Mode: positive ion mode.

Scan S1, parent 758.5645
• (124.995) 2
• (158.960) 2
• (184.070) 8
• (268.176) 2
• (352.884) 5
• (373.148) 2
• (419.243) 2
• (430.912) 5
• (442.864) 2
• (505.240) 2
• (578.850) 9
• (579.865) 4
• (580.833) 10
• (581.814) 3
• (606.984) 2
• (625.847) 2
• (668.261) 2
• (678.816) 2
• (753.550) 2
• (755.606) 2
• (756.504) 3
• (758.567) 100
Tentative composition C42H81NO8P+. Eluted at 1751 s.

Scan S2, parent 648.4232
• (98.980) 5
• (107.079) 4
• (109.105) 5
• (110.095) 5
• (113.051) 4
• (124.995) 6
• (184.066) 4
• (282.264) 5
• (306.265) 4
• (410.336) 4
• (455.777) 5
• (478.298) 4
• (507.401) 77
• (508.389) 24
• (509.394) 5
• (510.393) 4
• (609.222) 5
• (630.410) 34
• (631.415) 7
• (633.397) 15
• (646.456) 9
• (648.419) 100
Precursor loses H2O to 630.410, C2H8NO4P to 507.401. Eluted at 1420 s.

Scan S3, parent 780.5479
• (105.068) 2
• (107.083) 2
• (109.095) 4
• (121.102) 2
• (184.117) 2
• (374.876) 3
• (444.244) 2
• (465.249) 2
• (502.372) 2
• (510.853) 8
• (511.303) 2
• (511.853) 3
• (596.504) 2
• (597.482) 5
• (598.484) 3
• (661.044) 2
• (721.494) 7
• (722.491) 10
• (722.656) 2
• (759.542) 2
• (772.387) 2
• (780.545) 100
Tentative composition C42H80NNaO8P+. Eluted at 1744 s.
Peaks: 121.102: C9H13+; 444.244: C20H40NNaO6P+; 780.545: precursor

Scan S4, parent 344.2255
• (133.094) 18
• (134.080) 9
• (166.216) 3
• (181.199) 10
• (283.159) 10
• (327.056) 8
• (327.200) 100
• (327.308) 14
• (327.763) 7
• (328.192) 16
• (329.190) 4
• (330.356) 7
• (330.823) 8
Precursor loses NH3 to 327.200. By mass alone: 134.080 C5H12NO3+. Ranked ion formulas (unconfirmed): C18H34NO3S+, score 0.35. Eluted at 1551 s.

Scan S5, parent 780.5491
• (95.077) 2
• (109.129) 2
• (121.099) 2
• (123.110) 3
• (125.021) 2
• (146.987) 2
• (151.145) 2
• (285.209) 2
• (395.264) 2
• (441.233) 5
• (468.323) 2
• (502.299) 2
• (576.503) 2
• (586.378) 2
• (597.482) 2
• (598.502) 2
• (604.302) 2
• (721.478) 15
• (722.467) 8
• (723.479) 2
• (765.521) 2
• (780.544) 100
Tentative composition C42H80NNaO8P+. Eluted at 1529 s.
Peaks: 441.233: C21H39NaO6P+; 586.378: C29H58NNaO7P+; 721.478: C39H71NaO8P+ (loss of C3H9N); 722.467: C38H70NNaO8P+ (loss of C4H10); 780.544: precursor

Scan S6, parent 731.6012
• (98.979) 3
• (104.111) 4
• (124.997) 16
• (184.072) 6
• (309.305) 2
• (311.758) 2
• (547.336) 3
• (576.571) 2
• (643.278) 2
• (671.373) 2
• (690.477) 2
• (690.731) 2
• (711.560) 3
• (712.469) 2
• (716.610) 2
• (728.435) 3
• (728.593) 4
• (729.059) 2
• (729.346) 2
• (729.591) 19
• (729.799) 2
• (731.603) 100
Tentative composition C41H84N2O6P+. Eluted at 1464 s.

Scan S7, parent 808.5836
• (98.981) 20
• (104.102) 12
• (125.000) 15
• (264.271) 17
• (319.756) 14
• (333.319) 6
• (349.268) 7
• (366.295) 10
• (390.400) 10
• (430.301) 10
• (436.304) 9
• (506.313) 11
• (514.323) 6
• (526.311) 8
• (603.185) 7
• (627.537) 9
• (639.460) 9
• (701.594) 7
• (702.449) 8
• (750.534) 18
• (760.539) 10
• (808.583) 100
Tentative composition C46H83NO8P+. This scan alone may not settle the call. Eluted at 1445 s.

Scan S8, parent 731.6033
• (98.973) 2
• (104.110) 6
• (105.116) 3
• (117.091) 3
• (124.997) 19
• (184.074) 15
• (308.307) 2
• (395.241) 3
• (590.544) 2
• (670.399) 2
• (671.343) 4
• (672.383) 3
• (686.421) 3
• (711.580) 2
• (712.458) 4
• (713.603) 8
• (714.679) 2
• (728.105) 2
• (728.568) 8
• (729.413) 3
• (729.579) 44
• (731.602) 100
Tentative composition C41H84N2O6P+. Eluted at 1458 s.

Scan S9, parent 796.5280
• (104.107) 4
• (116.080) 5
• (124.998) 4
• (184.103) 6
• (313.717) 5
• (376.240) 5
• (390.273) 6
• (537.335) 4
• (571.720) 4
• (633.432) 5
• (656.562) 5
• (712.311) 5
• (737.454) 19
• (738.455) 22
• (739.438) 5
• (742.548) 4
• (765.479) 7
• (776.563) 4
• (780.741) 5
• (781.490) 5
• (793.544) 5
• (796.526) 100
Precursor loses C3H9N to 737.454. By mass alone: 116.080 C4H10N3O+, 104.107 C5H14NO+. Commonly read as 104.107 (choline), though other structures fit. Eluted at 1471 s.

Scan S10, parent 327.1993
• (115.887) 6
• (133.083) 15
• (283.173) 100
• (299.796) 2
[M+H]+ of C14H30O8, probably heptaethylene glycol, OCCOCCOCCOCCOCCOCCOCCO. Eluted at 1481 s.
Peaks: 283.173: C12H27O7+ (loss of C2H4O)
Possible structures for C14H30O8 [M+H]+ (probability): heptaethylene glycol, OCCOCCOCCOCCOCCOCCOCCO (0.82); other (0.18)

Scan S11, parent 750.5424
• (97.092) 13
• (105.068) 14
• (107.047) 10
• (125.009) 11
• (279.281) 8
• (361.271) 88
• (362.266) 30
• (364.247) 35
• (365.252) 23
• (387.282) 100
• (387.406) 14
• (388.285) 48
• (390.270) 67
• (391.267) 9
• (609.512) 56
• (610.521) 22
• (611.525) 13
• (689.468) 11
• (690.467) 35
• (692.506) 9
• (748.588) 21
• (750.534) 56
Tentative composition C43H77NO7P+. Class: Glycerophospholipids. Eluted at 1477 s.
Peaks: 105.068: C8H9+; 107.047: C7H7O+; 361.271: C23H37O3+; 362.266: C22H36NO3+; 364.247: C21H34NO4+; 692.506: C40H71NO6P+ (loss of C3H6O); 750.534: precursor

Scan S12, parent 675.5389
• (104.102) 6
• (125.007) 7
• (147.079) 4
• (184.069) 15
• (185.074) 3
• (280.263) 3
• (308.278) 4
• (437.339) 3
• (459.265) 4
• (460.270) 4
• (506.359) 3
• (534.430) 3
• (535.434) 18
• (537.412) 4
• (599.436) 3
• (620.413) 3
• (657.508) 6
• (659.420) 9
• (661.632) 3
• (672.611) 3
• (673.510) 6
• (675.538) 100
Likely the lipid SM 32:1;O2 (C37H75N2O6P, [M+H]+). Eluted at 1485 s.

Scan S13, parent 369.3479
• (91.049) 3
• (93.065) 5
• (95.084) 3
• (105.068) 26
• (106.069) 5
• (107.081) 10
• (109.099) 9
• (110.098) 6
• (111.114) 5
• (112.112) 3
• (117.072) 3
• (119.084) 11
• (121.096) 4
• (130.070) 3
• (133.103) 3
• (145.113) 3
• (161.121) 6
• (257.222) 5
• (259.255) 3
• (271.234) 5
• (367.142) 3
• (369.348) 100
Tentative composition C27H45+. This spectrum alone may not be enough to confirm it. Eluted at 1556 s.

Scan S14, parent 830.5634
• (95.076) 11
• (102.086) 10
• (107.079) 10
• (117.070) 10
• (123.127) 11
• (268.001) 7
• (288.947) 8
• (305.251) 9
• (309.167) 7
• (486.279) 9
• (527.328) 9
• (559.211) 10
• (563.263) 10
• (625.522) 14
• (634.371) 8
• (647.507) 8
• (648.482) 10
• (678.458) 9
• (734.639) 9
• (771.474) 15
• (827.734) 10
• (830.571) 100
Tentative composition C46H82NNaO8P+. Another ion of the same compound would help confirm this. Eluted at 1398 s.

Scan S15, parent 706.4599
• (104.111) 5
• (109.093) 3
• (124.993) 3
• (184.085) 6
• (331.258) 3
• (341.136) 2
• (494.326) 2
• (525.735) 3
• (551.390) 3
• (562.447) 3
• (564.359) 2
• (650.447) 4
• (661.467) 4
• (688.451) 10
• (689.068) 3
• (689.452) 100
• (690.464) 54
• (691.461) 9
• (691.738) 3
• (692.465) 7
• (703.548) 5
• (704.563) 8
Precursor loses H2O to 688.451. Ranked ion formulas (unconfirmed): C38H64N3O9+, score 0.17. Eluted at 1459 s.

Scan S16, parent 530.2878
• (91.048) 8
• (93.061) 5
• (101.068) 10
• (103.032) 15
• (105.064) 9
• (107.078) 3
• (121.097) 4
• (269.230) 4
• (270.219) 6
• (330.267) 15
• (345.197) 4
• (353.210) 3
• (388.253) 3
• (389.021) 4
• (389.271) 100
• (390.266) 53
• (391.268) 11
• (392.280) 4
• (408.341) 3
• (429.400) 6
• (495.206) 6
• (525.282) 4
Tentative composition C26H45NO8P+. Eluted at 1525 s.

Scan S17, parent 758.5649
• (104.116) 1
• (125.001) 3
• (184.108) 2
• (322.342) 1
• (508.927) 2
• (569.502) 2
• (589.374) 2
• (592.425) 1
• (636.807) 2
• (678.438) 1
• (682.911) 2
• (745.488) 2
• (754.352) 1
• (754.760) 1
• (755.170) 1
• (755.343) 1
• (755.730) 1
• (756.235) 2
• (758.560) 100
Likely the lipid PC 34:2 (C42H80NO8P, [M+H]+). Eluted at 1554 s.

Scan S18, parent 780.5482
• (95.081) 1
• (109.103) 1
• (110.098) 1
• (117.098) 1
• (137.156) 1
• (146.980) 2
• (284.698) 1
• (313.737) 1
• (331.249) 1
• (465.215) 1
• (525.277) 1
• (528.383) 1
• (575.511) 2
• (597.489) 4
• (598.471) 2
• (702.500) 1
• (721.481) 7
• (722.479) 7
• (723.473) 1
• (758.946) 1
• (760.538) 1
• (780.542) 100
Likely the lipid PC 34:2 (C42H80NO8P, [M+Na]+). Eluted at 1466 s.
Peaks: 110.098: C7H12N+; 146.980: C2H5NaO4P+; 702.500: C36H74NNaO8P+ (loss of C6H6); 721.481: C39H71NaO8P+ (loss of C3H9N); 780.542: precursor

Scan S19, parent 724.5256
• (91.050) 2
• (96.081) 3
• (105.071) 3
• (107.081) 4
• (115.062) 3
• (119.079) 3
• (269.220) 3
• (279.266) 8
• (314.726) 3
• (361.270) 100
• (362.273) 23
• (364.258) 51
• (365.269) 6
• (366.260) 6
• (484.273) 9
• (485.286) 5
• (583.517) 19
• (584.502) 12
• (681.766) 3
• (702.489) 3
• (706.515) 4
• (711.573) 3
Likely formula C41H74NO7P ([M+H]+, ion C41H75NO7P+). Class: Glycerophospholipids. Eluted at 1446 s.
Peaks: 279.266: C19H35O+; 361.270: C23H37O3+; 364.258: C18H39NO4P+; 365.269: C22H37O4+; 583.517: C36H72O3P+; 584.502: C38H66NO3+; 706.515: C41H73NO6P+ (loss of H2O)

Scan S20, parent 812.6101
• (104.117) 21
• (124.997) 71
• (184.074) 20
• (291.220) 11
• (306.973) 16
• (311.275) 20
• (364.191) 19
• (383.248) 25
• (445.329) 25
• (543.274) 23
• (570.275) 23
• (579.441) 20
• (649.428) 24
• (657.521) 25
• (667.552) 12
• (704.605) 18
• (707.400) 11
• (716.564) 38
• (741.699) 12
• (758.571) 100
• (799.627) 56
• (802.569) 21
Tentatively the lipid PC 38:3 (C46H86NO8P, [M+H]+). This scan alone may not settle the call. Eluted at 1518 s.
Peaks: 311.275: C23H35+; 364.191: C23H26NO3+; 445.329: C28H45O4+; 579.441: C31H64O7P+; 657.521: C38H74O6P+; 758.571: C42H81NO8P+ (loss of C4H6)

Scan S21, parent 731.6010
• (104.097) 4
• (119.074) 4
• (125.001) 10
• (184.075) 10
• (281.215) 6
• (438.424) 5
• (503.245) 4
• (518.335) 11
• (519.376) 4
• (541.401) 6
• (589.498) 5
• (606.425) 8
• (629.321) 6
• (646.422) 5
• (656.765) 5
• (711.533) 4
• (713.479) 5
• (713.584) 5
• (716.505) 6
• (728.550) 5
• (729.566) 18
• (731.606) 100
Tentative composition C41H84N2O6P+. Eluted at 1531 s.

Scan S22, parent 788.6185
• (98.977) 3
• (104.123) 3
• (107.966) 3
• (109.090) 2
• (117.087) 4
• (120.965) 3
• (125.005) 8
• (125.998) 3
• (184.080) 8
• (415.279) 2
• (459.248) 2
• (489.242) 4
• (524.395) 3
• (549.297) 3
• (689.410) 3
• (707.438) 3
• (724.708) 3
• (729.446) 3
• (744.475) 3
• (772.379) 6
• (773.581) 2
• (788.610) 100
Tentative composition C44H87NO8P+. This scan alone may not settle the call. Eluted at 1524 s.

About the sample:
Organism or sample type: Homo sapiens
MS platform: micrOTOF-Q II
Study design: Hospitalized patients with moderate or severe COVID-19 were enrolled in a randomized trial of chloroquine plus placebo versus chloroquine plus colchicine. Blood samples were profiled by LC-MS metabolomics to describe the clinical profile and systemic inflammation.
Material: blood
Extract: acetonitrile-methanol (1:1)
Clinical group: COVID-19 (SARS-CoV-2), hospitalized
Method: reverse phase C18, ESI positive, micrOTOF-Q II
Study: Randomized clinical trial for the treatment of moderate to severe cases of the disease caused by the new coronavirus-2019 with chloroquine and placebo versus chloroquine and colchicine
Keywords: SARS-CoV-2, Covid-19, chloroquine, colchicine, CoronaMassKB
Accession: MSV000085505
